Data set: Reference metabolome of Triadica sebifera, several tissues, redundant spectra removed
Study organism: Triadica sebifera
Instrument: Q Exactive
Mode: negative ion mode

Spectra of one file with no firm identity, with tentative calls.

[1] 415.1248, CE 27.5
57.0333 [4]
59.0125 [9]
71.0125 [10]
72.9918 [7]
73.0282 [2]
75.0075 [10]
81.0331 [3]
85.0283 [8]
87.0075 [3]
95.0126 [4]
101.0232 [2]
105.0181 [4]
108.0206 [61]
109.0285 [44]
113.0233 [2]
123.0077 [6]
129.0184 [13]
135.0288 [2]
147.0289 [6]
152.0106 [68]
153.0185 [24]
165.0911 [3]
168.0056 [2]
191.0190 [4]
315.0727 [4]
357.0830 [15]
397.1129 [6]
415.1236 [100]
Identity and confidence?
Ranked ion formulas (unconfirmed): C20H20FN4O3S- (score 0.89, explains 93%). Top candidate: [M-H]- of C20H21FN4O3S. Under C20H20FN4O3S-: assigned ions: 357.0830 C17H14FN4O2S-, 153.0185 C8H6FS-, 129.0184 C6H6FS-, 108.0206 C4H2N3O-.

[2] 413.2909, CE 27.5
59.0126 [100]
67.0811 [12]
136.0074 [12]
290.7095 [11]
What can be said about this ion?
Ion C23H41O6-, likely [M-H]- of C23H42O6; structure open.

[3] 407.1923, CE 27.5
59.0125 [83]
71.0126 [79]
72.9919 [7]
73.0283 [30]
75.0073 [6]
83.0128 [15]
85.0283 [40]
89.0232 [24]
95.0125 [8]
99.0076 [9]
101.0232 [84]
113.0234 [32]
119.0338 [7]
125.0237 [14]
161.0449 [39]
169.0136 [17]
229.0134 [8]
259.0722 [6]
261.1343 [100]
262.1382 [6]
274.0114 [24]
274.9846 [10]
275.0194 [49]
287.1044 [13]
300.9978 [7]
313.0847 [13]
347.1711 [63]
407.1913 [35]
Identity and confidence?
Neutral losses: C2H4O2 to 347.1711, C6H10O4 to 261.1343.

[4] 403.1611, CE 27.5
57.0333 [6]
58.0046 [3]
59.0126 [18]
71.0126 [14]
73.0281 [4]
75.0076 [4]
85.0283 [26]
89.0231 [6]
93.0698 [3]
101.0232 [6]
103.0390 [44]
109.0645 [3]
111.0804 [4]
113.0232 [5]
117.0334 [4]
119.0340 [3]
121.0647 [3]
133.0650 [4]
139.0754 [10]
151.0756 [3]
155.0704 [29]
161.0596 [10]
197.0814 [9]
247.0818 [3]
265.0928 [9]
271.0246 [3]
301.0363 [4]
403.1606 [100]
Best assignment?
Fragments: 265.0928 C10H17O8-, 247.0818 C10H15O7-, 197.0814 C10H13O4-, 133.0650 C9H9O-. Tentative composition C18H27O10-.

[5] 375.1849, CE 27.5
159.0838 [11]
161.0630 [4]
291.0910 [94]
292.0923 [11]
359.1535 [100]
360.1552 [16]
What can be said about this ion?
Ranked ion formulas (unconfirmed): C18H31O6S- (score 0.16, explains 57%).

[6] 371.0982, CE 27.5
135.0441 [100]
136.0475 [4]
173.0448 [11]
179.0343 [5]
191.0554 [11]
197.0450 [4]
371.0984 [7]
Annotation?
Tentative composition C16H19O10-. The call may need more than this one scan.

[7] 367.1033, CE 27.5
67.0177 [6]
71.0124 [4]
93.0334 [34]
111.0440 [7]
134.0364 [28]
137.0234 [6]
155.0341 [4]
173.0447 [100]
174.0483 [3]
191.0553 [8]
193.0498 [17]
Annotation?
Tentatively 3-O-Feruloylquinic acid, COc1cc(C=CC(=O)OC2CC(O)(C(=O)O)CC(O)C2O)ccc1O or a related isomer (C17H20O9, [M-H]-). The call may need more than this one scan. (p = 0.52).
Structure candidates for C17H20O9 [M-H]-, most likely first: 3-O-Feruloylquinic acid, COc1cc(C=CC(=O)OC2CC(O)(C(=O)O)CC(O)C2O)ccc1O: 24%; 4-Feruloylquinic acid, COc1cc(C=CC(=O)OC2C(O)CC(O)(C(=O)O)CC2O)ccc1O: 16%; COc1ccc(C=CC(=O)OC2C(O)CC(O)(C(=O)O)CC2O)cc1O: 8%; COc1ccc(C=CC(=O)OC2CC(O)(C(=O)O)CC(O)C2O)cc1O: 6%; Methyl chlorogenate, COC(=O)C1(O)CC(O)C(O)C(OC(=O)C=Cc2ccc(O)c(O)c2)C1: 5%; none of these: 41%

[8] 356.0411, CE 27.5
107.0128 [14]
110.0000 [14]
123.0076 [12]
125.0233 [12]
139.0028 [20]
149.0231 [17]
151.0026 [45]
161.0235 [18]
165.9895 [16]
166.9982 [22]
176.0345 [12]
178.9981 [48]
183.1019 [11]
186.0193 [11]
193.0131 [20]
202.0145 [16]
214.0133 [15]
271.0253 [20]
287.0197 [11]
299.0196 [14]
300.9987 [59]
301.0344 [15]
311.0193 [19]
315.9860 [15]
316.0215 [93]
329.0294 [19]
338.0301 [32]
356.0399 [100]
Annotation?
Neutral losses: H2O to 338.0301, CH3NO to 311.0193. The ion is C17H10NO8-.

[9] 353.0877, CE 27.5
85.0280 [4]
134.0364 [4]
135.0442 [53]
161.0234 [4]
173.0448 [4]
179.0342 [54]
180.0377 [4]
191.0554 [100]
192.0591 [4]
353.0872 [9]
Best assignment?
Tentatively Chlorogenic Acid, O=C(C=Cc1ccc(O)c(O)c1)OC1CC(O)(C(=O)O)CC(O)C1O (C16H18O9, [M-H]-). The call may need more than this one scan. (p = 0.53).
Structure candidates for C16H18O9 [M-H]-, most likely first: Chlorogenic Acid, O=C(C=Cc1ccc(O)c(O)c1)OC1CC(O)(C(=O)O)CC(O)C1O: 53%; none of these: 47%

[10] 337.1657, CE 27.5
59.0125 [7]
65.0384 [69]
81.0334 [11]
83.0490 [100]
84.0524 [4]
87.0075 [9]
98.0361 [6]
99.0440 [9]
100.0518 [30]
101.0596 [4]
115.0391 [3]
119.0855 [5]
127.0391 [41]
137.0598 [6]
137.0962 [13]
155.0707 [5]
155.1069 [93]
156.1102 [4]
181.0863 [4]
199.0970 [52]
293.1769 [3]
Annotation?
Fragments: 199.0970 C10H15O4-, 155.0707 C8H11O3-. Ion C18H25O6-, likely [M-H]- of C18H26O6; structure open.

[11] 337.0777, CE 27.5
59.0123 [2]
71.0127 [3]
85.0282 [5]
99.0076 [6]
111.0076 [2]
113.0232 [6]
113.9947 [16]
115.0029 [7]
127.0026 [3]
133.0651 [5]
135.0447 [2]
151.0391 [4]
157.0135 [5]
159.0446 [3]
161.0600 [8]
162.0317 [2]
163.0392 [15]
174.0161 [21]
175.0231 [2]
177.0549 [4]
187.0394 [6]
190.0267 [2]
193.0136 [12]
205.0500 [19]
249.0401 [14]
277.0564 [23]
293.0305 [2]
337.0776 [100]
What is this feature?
Neutral losses: C2H4O2 to 277.0564, C6H12O6 to 157.0135.

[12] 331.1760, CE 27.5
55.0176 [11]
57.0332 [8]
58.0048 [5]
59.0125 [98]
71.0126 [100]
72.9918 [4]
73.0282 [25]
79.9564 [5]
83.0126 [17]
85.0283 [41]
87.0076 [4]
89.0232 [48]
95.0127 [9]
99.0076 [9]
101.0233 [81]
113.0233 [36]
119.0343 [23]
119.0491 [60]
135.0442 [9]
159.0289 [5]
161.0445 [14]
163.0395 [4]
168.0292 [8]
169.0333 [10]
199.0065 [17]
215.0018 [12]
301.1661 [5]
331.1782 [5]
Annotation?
Tentative composition C16H27O7-. The call may need more than this one scan.

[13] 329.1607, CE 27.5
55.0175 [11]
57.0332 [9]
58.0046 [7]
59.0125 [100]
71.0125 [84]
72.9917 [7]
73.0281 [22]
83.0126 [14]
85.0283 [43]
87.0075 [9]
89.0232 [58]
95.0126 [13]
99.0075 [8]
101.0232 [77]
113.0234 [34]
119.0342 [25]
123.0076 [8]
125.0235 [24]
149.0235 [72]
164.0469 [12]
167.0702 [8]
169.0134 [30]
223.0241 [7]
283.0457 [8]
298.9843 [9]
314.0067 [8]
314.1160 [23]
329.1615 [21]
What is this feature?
Ion C16H25O7-, likely [M-H]- of C16H26O7; structure open.

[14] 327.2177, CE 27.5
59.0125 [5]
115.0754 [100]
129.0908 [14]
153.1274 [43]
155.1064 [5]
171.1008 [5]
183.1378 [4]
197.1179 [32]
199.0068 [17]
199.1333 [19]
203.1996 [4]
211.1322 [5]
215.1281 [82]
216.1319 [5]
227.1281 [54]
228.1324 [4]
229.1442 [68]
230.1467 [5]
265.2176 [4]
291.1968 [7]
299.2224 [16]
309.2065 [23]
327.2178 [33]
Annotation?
Neutral losses: H2O to 309.2065, CO to 299.2224. Assigned ions: 229.1442 C12H21O4-, 215.1281 C11H19O4-. Ion C18H31O5-, likely [M-H]- of C18H32O5; structure open. Class: Fatty Acyls. (p = 0.99)

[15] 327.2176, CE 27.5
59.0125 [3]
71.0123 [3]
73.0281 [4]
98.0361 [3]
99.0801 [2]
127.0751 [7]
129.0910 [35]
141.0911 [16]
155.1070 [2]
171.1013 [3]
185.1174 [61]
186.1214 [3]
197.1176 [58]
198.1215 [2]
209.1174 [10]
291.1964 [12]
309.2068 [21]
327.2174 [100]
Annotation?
Neutral losses: H2O to 309.2068, 2 H2O to 291.1964. Tentative composition C18H31O5-. The call may need more than this one scan.

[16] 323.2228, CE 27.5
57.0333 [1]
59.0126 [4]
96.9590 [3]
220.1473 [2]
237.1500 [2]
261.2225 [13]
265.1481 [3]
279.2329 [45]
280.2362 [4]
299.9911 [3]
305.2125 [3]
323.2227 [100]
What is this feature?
Neutral losses: CO2 to 279.2329. Ranked ion formulas (unconfirmed): C19H31O4- (score 0.92, explains 47%). Top candidate: [M-H]- of C19H32O4.

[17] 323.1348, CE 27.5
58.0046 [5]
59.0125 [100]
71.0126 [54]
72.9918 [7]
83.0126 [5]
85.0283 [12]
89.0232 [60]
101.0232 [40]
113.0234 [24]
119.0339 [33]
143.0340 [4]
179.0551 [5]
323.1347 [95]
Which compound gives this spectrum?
Tentative composition C13H23O9-. The call may need more than this one scan.

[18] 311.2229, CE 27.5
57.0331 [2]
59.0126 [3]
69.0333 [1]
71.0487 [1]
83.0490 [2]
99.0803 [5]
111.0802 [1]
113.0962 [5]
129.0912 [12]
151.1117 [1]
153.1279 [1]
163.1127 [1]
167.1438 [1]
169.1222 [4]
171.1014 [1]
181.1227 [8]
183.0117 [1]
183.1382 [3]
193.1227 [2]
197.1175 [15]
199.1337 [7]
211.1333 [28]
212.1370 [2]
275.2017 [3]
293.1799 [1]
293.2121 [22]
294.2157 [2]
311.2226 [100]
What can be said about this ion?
Neutral losses: H2O to 293.2121, 2 H2O to 275.2017. Tentative composition C18H31O4-. The call may need more than this one scan. (p = 0.54)

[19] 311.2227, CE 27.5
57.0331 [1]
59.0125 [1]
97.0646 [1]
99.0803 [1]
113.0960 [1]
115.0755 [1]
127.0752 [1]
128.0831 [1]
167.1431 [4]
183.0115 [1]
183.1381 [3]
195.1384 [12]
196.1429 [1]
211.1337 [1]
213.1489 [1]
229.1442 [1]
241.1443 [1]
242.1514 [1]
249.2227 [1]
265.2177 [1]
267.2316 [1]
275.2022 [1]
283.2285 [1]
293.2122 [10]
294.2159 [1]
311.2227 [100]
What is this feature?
Neutral losses: H2O to 293.2122. Tentative composition C18H31O4-. The call may need more than this one scan. (p = 0.70)
